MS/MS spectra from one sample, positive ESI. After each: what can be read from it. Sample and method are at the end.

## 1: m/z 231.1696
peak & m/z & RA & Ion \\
1 & 67.0533 & 64 & C5H7+ loss of C6H16N2O3 \\
2 & 69.0695 & 114 & C5H9+ loss of C6H14N2O3 \\
3 & 70.0674 & 212 &  \\
4 & 70.9605 & 59 &  \\
5 & 72.0814 & 119 & C4H10N+ loss of C7H13NO3 \\
6 & 83.0598 & 58 & C4H7N2+ loss of C7H16O3 \\
7 & 84.0456 & 98 & C4H6NO+ loss of C7H17NO2 \\
8 & 86.0968 & 999 & C5H12N+ loss of C6H11NO3 \\
9 & 87.0994 & 69 &  \\
10 & 95.0481 & 57 & C6H7O+ loss of C5H16N2O2 \\
11 & 100.9827 & 56 &  \\
12 & 118.0818 & 48 &  \\
13 & 120.0415 & 54 &  \\
14 & 126.0170 & 50 &  \\
15 & 126.0785 & 48 &  \\
16 & 128.0501 & 48 &  \\
17 & 130.0873 & 60 & C6H12NO2+ loss of C5H11NO \\
18 & 130.9632 & 52 &  \\
19 & 132.0318 & 51 &  \\
20 & 132.1060 & 54 &  \\
21 & 136.0837 & 68 &  \\
22 & 140.0815 & 64 &  \\
23 & 150.1116 & 50 & C6H16NO3+ loss of C5H7N \\
24 & 152.0350 & 57 &  \\
25 & 154.0392 & 67 &  \\
26 & 155.0235 & 60 &  \\
27 & 169.0666 & 58 &  \\
28 & 176.1211 & 62 &  \\
29 & 184.1521 & 54 &  \\
30 & 187.1399 & 54 &  \\
31 & 213.1630 & 58 &  \\
Annotation: C11H23N2O3+; most likely C11H22N2O3 as [M+H]+. No structure assigned. Class: Carboxylic acids and derivatives. Eluted at 0.7 min.
Ranked candidates for C11H22N2O3 [M+H]+: Leucylvaline, CC(C)CC(N)C(=O)NC(C(=O)O)C(C)C, p=14%; H-Ile-Val-OH, CCC(C)C(N)C(=O)NC(C(=O)O)C(C)C, p=9%; not listed, p=77%

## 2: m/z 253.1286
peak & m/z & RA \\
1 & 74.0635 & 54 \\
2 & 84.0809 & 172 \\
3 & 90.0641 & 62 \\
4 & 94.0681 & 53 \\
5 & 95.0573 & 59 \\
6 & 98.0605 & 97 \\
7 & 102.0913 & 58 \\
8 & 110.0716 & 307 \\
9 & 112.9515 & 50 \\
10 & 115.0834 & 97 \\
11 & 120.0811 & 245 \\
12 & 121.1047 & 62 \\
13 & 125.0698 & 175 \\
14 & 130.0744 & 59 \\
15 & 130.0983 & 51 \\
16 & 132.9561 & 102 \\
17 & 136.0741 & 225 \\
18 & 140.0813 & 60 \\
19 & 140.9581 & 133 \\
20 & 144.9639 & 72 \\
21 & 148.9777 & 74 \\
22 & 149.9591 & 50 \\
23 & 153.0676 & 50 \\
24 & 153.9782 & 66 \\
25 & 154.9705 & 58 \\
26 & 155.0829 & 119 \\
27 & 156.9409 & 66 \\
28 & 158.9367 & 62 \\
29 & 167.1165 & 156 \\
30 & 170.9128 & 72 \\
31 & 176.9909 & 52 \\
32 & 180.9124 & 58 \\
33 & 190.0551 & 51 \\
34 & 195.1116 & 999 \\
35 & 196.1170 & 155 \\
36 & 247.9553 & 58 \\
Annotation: Low-mass fragments fit 120.0811 C8H10N+, 84.0809 C5H10N+. Often a marker: 120.0811 (phenylalanine immonium), 84.0809 (lysine or pipecolate immonium); isomers are possible. Tentative formulas, best first: C11H17N4O3+ 0.25. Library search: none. Eluted at 0.7 min.

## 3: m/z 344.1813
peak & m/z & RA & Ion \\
1 & 70.0664 & 293 & C4H8N+ \\
2 & 72.0827 & 361 &  \\
3 & 84.0442 & 103 & C4H6NO+ \\
4 & 86.0870 & 44 &  \\
5 & 99.0444 & 42 & C5H7O2+ \\
6 & 102.0549 & 436 & C4H8NO2+ \\
7 & 110.0707 & 84 & C5H8N3+ \\
8 & 116.0702 & 812 & C5H10NO2+ \\
9 & 128.1036 & 45 &  \\
10 & 129.1048 & 165 &  \\
11 & 136.0613 & 448 & C4H10NO4+ \\
12 & 137.1050 & 53 &  \\
13 & 143.1134 & 50 &  \\
14 & 152.0571 & 89 &  \\
15 & 156.1023 & 138 & C8H14NO2+ loss of C7H12N2O4 \\
16 & 157.0766 & 44 & C10H9N2+ loss of C5H17NO6 \\
17 & 175.1113 & 50 & C12H15O+ loss of C3H11N3O5 \\
18 & 181.0963 & 97 & C9H13N2O2+ loss of C6H13NO4 \\
19 & 183.1123 & 226 & C9H15N2O2+ loss of C6H11NO4 \\
20 & 185.1637 & 64 & C10H21N2O+ loss of C5H5NO5 \\
21 & 195.0789 & 46 &  \\
22 & 199.1098 & 85 &  \\
23 & 201.1229 & 999 & C9H17N2O3+ loss of C6H9NO3 \\
24 & 202.1270 & 80 &  \\
25 & 211.1077 & 83 & C10H15N2O3+ loss of C5H11NO3 \\
26 & 227.1003 & 684 & C10H15N2O4+ loss of C5H11NO2 \\
27 & 228.1025 & 94 &  \\
28 & 229.1192 & 287 & C10H17N2O4+ loss of C5H9NO2 \\
29 & 230.1168 & 46 & C14H16NO2+ loss of CH10N2O4 \\
30 & 246.1808 & 53 & C11H24N3O3+ loss of C4H2O3 \\
31 & 256.1604 & 60 &  \\
32 & 265.0517 & 66 &  \\
33 & 295.1447 & 46 &  \\
34 & 300.1809 & 46 &  \\
35 & 334.9850 & 44 &  \\
36 & 337.2213 & 43 &  \\
Annotation: [M+H]+ of C15H25N3O6; a weak lead is Glu-Val-Pro, CC(C)C(NC(=O)C(N)CCC(=O)O)C(=O)N1CCCC1C(=O)O or something close to it. Class: Carboxylic acids and derivatives. Eluted at 0.7 min.
Ranked candidates for C15H25N3O6 [M+H]+: Glu-Val-Pro, CC(C)C(NC(=O)C(N)CCC(=O)O)C(=O)N1CCCC1C(=O)O, p=53%; not listed, p=47%

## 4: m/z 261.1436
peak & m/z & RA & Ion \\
1 & 61.0513 & 45 &  \\
2 & 84.0446 & 289 & C4H6NO+ loss of C7H15NO4 \\
3 & 86.0972 & 488 & C5H12N+ loss of C6H9NO5 \\
4 & 98.0590 & 39 &  \\
5 & 98.9755 & 999 &  \\
6 & 102.0567 & 94 &  \\
7 & 107.0489 & 59 & C7H7O+ loss of C4H14N2O4 \\
8 & 110.0719 & 117 &  \\
9 & 112.0859 & 51 &  \\
10 & 115.0901 & 59 &  \\
11 & 116.9848 & 86 &  \\
12 & 119.0500 & 44 & C8H7O+ loss of C3H14N2O4 \\
13 & 129.1008 & 100 & C6H13N2O+ loss of C5H8O4 \\
14 & 130.0502 & 70 & C5H8NO3+ loss of C6H13NO2 \\
15 & 130.0740 & 36 &  \\
16 & 130.0876 & 123 &  \\
17 & 132.1024 & 190 & C6H14NO2+ loss of C5H7NO3 \\
18 & 136.0751 & 79 & C8H10NO+ loss of C3H11NO4 \\
19 & 140.0032 & 39 &  \\
20 & 141.0650 & 32 &  \\
21 & 143.1172 & 30 &  \\
22 & 144.1009 & 30 &  \\
23 & 147.1122 & 59 & C6H15N2O2+ loss of C5H6O3 \\
24 & 149.0615 & 43 &  \\
25 & 157.1347 & 54 & C8H17N2O+ loss of C3H4O4 \\
26 & 158.9969 & 61 &  \\
27 & 162.0200 & 35 &  \\
28 & 173.1026 & 37 &  \\
29 & 197.1274 & 91 & C10H17N2O2+ loss of CH2O2 + H2O \\
30 & 200.9757 & 34 &  \\
31 & 244.1641 & 36 &  \\
Annotation: Ion formula probably C11H21N2O5+. Class: Carboxylic acids and derivatives. Eluted at 0.8 min.
Ranked candidates for C11H20N2O5 [M+H]+: Glu-Leu, CC(C)CC(NC(=O)C(N)CCC(=O)O)C(=O)O, p=17%; glutamylisoleucine, CCC(C)C(NC(=O)C(N)CCC(=O)O)C(=O)O, p=4%; not listed, p=79%

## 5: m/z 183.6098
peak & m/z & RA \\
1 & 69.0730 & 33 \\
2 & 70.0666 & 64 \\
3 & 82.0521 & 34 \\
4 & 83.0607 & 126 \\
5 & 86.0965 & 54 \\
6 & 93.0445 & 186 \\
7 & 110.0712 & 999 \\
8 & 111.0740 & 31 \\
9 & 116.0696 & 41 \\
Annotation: Formula: undetermined. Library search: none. Eluted at 0.9 min.

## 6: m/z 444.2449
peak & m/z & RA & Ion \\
1 & 70.0645 & 113 & C4H8N+ \\
2 & 84.0430 & 85 &  \\
3 & 86.0967 & 310 & C5H12N+ \\
4 & 122.0611 & 61 & C7H8NO+ \\
5 & 129.0677 & 70 &  \\
6 & 129.1024 & 107 & C6H13N2O+ \\
7 & 130.0492 & 262 & C5H8NO3+ \\
8 & 130.0657 & 68 & C9H8N+ \\
9 & 132.1006 & 57 &  \\
10 & 146.0599 & 119 & C9H8NO+ \\
11 & 147.0758 & 999 & C5H11N2O3+ \\
12 & 148.0801 & 69 &  \\
13 & 167.0848 & 59 & C13H11+ \\
14 & 173.1291 & 242 & C8H17N2O2+ \\
15 & 182.0793 & 108 &  \\
16 & 183.1180 & 64 & C14H15+ \\
17 & 185.1596 & 70 &  \\
18 & 188.0701 & 547 & C11H10NO2+ \\
19 & 189.0680 & 65 & C15H9+ \\
20 & 197.1344 & 57 &  \\
21 & 200.9716 & 59 &  \\
22 & 201.1243 & 96 & C9H17N2O3+ \\
23 & 225.0373 & 62 &  \\
24 & 225.1191 & 87 & C6H17N4O5+ \\
25 & 227.1014 & 117 & C10H15N2O4+ \\
26 & 230.1145 & 330 &  \\
27 & 237.0900 & 57 & C16H13O2+ \\
28 & 244.1284 & 877 & C10H18N3O4+ \\
29 & 245.1341 & 101 &  \\
30 & 252.0953 & 64 &  \\
31 & 267.0614 & 79 &  \\
32 & 319.1163 & 64 &  \\
33 & 328.6901 & 97 &  \\
34 & 341.1972 & 75 &  \\
35 & 401.1672 & 59 &  \\
36 & 409.1498 & 57 &  \\
Annotation: C19H34N5O7+; most likely C19H33N5O7 as [M+H]+. No structure assigned. A better scan would help confirm this. Eluted at 1.5 min.

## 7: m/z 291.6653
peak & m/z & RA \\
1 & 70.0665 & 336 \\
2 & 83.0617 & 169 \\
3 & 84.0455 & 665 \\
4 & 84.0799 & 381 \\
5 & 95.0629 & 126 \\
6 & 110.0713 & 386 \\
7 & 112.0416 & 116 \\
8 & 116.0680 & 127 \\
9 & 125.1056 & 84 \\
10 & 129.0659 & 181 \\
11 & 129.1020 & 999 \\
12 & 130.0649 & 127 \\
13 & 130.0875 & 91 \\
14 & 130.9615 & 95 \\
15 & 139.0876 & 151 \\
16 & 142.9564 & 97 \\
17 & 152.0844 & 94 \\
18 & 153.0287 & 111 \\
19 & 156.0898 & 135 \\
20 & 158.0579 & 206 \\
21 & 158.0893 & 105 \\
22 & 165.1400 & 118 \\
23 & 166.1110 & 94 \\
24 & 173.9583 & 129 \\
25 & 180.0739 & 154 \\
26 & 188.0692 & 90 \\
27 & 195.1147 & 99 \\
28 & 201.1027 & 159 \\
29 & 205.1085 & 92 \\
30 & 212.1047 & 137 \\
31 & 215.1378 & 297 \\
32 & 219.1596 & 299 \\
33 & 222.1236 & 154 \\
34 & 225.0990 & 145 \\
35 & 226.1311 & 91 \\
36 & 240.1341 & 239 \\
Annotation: Low-mass fragments fit 84.0799 C5H10N+, 84.0455 C4H6NO+, 83.0617 C4H7N2+, 70.0665 C4H8N+. Often a marker: 84.0799 (lysine or pipecolate immonium), 84.0455 (glutamate or glutamine fragment), 70.0665 (proline immonium); isomers are possible. Formula: undetermined. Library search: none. Eluted at 1.9 min.

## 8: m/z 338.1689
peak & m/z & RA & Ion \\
1 & 70.0662 & 205 & C4H8N+ \\
2 & 72.0820 & 84 & C4H10N+ \\
3 & 84.0453 & 380 & C4H6NO+ \\
4 & 84.0807 & 90 & C5H10N+ \\
5 & 86.0969 & 200 & C5H12N+ \\
6 & 101.0706 & 83 & C4H9N2O+ \\
7 & 102.0559 & 79 & C4H8NO2+ \\
8 & 110.0706 & 999 & C5H8N3+ \\
9 & 112.0872 & 132 & C5H10N3+ \\
10 & 129.1042 & 104 &  \\
11 & 130.0502 & 432 & C5H8NO3+ \\
12 & 136.0780 & 95 &  \\
13 & 147.0773 & 250 &  \\
14 & 148.0598 & 114 & C5H10NO4+ loss of C9H15N2NaO \\
15 & 155.0921 & 686 &  \\
16 & 157.1070 & 126 &  \\
17 & 158.0926 & 80 &  \\
18 & 180.0745 & 77 & C6H11N3NaO2+ loss of C8H14O3 \\
19 & 199.1060 & 87 &  \\
20 & 221.1019 & 73 &  \\
21 & 227.1031 & 174 &  \\
22 & 241.0801 & 80 &  \\
23 & 241.1309 & 231 &  \\
24 & 244.1274 & 195 &  \\
25 & 248.1152 & 175 &  \\
26 & 249.0979 & 230 &  \\
27 & 253.1655 & 70 &  \\
28 & 258.1559 & 177 & C13H21N3NaO+ loss of CH4O4 \\
29 & 260.1172 & 105 &  \\
30 & 266.1234 & 619 &  \\
31 & 286.1507 & 235 &  \\
32 & 287.1247 & 85 &  \\
33 & 288.1083 & 315 &  \\
34 & 305.1353 & 320 &  \\
35 & 306.1211 & 89 &  \\
36 & 323.1476 & 389 &  \\
Annotation: Ion formula probably C14H25N3NaO5+. Another ion of the same compound would help confirm this. Eluted at 2.0 min.

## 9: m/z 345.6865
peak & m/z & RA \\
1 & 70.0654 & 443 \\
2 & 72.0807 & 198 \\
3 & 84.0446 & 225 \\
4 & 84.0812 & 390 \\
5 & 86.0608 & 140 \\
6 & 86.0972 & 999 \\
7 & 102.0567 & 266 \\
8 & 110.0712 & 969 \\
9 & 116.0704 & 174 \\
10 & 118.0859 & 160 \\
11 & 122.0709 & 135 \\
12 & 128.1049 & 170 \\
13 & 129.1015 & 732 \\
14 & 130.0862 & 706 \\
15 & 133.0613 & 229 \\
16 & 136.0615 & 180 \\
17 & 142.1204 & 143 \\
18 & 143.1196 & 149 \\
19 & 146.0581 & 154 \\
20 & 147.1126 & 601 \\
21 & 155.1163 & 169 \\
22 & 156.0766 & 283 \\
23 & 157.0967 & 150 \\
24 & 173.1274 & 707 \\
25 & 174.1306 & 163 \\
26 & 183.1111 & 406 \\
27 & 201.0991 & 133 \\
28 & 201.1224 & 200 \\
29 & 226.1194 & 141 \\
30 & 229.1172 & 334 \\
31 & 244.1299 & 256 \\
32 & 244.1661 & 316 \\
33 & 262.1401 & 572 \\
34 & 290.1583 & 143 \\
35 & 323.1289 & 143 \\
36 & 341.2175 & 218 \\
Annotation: Low-mass fragments fit 118.0859 C5H12NO2+, 116.0704 C5H10NO2+, 86.0972 C5H12N+, 86.0608 C4H8NO+, 84.0812 C5H10N+, 84.0446 C4H6NO+, 72.0807 C4H10N+, 70.0654 C4H8N+. Often a marker: 86.0972 (leucine or isoleucine immonium), 84.0812 (lysine or pipecolate immonium), 84.0446 (glutamate or glutamine fragment); isomers are possible. Formula: undetermined. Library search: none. Eluted at 2.0 min.

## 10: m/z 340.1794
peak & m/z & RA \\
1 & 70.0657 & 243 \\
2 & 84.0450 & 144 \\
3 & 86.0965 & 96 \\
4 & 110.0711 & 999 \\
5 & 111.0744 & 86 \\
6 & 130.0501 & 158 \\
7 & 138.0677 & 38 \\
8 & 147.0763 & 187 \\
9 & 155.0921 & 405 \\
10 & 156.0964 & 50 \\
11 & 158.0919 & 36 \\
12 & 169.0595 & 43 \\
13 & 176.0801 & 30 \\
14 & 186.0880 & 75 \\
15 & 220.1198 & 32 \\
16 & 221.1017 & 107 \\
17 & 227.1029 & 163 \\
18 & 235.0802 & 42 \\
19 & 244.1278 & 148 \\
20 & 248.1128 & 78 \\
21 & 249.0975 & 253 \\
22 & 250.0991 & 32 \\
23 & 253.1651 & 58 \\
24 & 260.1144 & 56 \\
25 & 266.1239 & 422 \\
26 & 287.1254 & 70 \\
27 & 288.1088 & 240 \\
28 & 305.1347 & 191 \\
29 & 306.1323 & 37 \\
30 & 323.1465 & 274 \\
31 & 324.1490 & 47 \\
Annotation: Reads as metal adduct ion. Eluted at 2.0 min.

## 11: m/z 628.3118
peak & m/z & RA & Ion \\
1 & 70.0655 & 45 & C4H8N+ \\
2 & 104.0532 & 140 & C4H10NS+ \\
3 & 129.1015 & 115 & C6H13N2O+ \\
4 & 130.0838 & 39 &  \\
5 & 147.1125 & 158 & C6H15N2O2+ \\
6 & 226.1545 & 88 & C11H20N3O2+ \\
7 & 227.1035 & 39 &  \\
8 & 238.1185 & 62 & C11H16N3O3+ \\
9 & 244.1317 & 30 &  \\
10 & 244.1650 & 999 & C11H22N3O3+ \\
11 & 245.1687 & 114 &  \\
12 & 314.1163 & 396 &  \\
13 & 315.1227 & 60 &  \\
14 & 315.2035 & 102 &  \\
15 & 344.1796 & 55 &  \\
16 & 385.1540 & 92 & C16H25N4O5S+ \\
17 & 415.2198 & 32 &  \\
18 & 628.3125 & 800 & C27H46N7O8S+ (precursor) \\
Annotation: C27H46N7O8S+; most likely C27H45N7O8S as [M+H]+. No structure assigned. Eluted at 2.1 min.
Ranked candidates for C27H45N7O8S [M+H]+: CSCCC(NC(=O)C(C)NC(=O)C1CCC(=O)N1)C(=O)NC(C)C(=O)N1CCCC1C(=O)NC(CCCCN)C(=O)O (in silico), p=19%; not listed, p=81%

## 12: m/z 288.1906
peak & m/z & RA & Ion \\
1 & 69.0710 & 140 & C5H9+ \\
2 & 70.0674 & 103 &  \\
3 & 71.0687 & 133 &  \\
4 & 72.0819 & 119 & C4H10N+ \\
5 & 84.0449 & 171 & C4H6NO+ \\
6 & 84.0812 & 129 & C5H10N+ \\
7 & 86.0967 & 999 & C5H12N+ \\
8 & 87.0979 & 80 &  \\
9 & 98.0600 & 98 & C5H8NO+ loss of C8H18N2O3 \\
10 & 110.0715 & 215 & C5H8N3+ loss of C8H18O4 \\
11 & 116.0703 & 107 & C5H10NO2+ loss of C8H16N2O2 \\
12 & 118.0860 & 440 & C5H12NO2+ loss of C8H14N2O2 \\
13 & 120.0807 & 445 & C8H10N+ loss of C5H16N2O4 \\
14 & 121.0828 & 72 &  \\
15 & 125.1073 & 73 & C7H13N2+ loss of C6H13NO4 \\
16 & 126.0549 & 112 & C6H8NO2+ loss of C7H18N2O2 \\
17 & 127.0864 & 141 & C6H11N2O+ loss of C7H15NO3 \\
18 & 129.1024 & 589 & C6H13N2O+ loss of C7H13NO3 \\
19 & 130.0505 & 173 & C5H8NO3+ loss of C8H18N2O \\
20 & 130.0674 & 110 &  \\
21 & 130.1058 & 73 &  \\
22 & 142.1236 & 94 & C8H16NO+ loss of C5H10N2O3 \\
23 & 143.1175 & 132 & C7H15N2O+ loss of C6H11NO3 \\
24 & 155.0815 & 156 & C7H11N2O2+ loss of C6H15NO2 \\
25 & 173.1255 & 77 &  \\
26 & 175.1065 & 336 & C7H15N2O3+ loss of C6H11NO \\
27 & 178.1315 & 76 &  \\
28 & 185.0898 & 99 &  \\
29 & 187.0830 & 73 &  \\
30 & 195.1080 & 120 &  \\
31 & 199.1075 & 123 & C9H15N2O3+ loss of C4H11NO \\
32 & 216.1392 & 79 &  \\
33 & 217.1334 & 79 & C13H17N2O+ loss of H9NO3 \\
34 & 228.0975 & 91 &  \\
35 & 245.1217 & 77 &  \\
36 & 249.1374 & 85 &  \\
Annotation: C13H26N3O4+; most likely C13H25N3O4 as [M+H]+. No structure assigned. A better scan would help confirm this. Eluted at 2.1 min.
Ranked candidates for C13H25N3O4 [M+H]+: Leu-Gly-Val, CC(C)CC(N)C(=O)NCC(=O)NC(C(=O)O)C(C)C, p=22%; Ile-Gly-Val, CCC(C)C(N)C(=O)NCC(=O)NC(C(=O)O)C(C)C, p=14%; not listed, p=64%

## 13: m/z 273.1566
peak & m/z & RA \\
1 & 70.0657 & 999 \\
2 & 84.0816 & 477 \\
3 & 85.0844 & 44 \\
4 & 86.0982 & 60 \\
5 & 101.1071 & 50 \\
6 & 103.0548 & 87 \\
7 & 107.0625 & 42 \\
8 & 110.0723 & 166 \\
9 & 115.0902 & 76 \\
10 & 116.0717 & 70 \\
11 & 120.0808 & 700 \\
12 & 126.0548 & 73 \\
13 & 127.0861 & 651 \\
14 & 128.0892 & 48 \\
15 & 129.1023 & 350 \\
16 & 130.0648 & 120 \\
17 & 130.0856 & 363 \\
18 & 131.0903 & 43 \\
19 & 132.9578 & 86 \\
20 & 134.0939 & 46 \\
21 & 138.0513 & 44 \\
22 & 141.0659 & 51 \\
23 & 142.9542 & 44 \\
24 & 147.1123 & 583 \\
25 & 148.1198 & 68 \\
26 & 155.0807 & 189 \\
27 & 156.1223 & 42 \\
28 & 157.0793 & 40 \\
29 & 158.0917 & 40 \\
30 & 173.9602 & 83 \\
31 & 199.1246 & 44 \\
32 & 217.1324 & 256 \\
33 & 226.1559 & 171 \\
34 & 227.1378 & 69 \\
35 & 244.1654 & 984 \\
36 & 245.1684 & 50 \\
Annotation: Low-mass fragments fit 120.0808 C8H10N+, 116.0717 C5H10NO2+, 103.0548 C8H7+, 84.0816 C5H10N+, 70.0657 C4H8N+. Often a marker: 120.0808 (phenylalanine immonium), 84.0816 (lysine or pipecolate immonium), 70.0657 (proline immonium); isomers are possible. Formula: undetermined. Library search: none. Eluted at 2.2 min.

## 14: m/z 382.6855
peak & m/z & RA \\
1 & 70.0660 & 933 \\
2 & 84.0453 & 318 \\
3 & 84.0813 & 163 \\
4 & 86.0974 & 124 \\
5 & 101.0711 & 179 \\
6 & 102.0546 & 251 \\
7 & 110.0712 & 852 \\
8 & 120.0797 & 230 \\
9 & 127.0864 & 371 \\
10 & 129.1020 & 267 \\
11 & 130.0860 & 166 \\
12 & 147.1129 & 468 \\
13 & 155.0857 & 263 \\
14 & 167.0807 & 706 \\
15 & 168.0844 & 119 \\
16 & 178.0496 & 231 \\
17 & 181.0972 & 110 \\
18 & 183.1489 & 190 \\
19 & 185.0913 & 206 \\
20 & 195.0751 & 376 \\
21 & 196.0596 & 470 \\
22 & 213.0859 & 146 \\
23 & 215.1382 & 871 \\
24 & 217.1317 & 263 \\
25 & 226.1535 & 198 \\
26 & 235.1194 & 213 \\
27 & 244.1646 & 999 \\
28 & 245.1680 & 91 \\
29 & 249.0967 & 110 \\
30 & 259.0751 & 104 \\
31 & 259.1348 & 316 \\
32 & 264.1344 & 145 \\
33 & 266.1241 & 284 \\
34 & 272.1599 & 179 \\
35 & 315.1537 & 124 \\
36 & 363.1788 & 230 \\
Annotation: Low-mass fragments fit 155.0857 C12H11+, 102.0546 C4H8NO2+, 101.0711 C4H9N2O+, 86.0974 C5H12N+, 84.0813 C5H10N+, 84.0453 C4H6NO+, 70.0660 C4H8N+. Often a marker: 84.0813 (lysine or pipecolate immonium), 84.0453 (glutamate or glutamine fragment), 70.0660 (proline immonium); isomers are possible. Formula: undetermined. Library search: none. Eluted at 2.3 min.

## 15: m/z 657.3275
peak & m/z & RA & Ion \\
1 & 70.0658 & 57 & C4H8N+ \\
2 & 152.0817 & 36 &  \\
3 & 183.1474 & 51 &  \\
4 & 195.1116 & 38 &  \\
5 & 215.1393 & 34 &  \\
6 & 217.1177 & 490 &  \\
7 & 218.1212 & 60 &  \\
8 & 235.1174 & 108 &  \\
9 & 244.1270 & 45 &  \\
10 & 245.1139 & 55 &  \\
11 & 249.0977 & 41 &  \\
12 & 266.1253 & 49 &  \\
13 & 290.1249 & 47 &  \\
14 & 314.1698 & 999 & C14H24N3O5+ \\
15 & 315.1733 & 207 &  \\
16 & 332.1445 & 86 &  \\
17 & 335.6559 & 93 &  \\
18 & 336.1577 & 35 &  \\
19 & 363.1783 & 131 &  \\
20 & 374.1471 & 38 &  \\
21 & 377.6681 & 77 &  \\
22 & 378.1693 & 42 & C23H24NO4+ \\
23 & 384.1813 & 34 &  \\
24 & 392.1603 & 38 &  \\
25 & 440.7258 & 64 &  \\
26 & 441.2287 & 32 &  \\
27 & 482.7390 & 55 &  \\
28 & 573.3162 & 81 &  \\
29 & 576.3022 & 55 & C28H42N5O8+ loss of C4H3NO \\
30 & 597.3065 & 147 & C30H41N6O7+ loss of C2H4O2 \\
31 & 597.8071 & 108 &  \\
32 & 598.3101 & 35 &  \\
33 & 639.3188 & 91 & C32H43N6O8+ loss of H2O \\
34 & 639.8176 & 85 &  \\
35 & 648.3206 & 35 &  \\
36 & 657.3256 & 56 & C32H45N6O9+ (precursor) \\
Annotation: Ion formula probably C32H45N6O9+. Another ion of the same compound would help confirm this. Eluted at 2.4 min.

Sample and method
Instrument: impact
Preparation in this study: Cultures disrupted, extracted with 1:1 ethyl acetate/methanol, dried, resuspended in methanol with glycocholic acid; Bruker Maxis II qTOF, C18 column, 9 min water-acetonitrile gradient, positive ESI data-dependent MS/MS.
Time: 72 h
Setting: static 24-well plate, 37 C
Medium: LB
Run type: medium control
Dataset: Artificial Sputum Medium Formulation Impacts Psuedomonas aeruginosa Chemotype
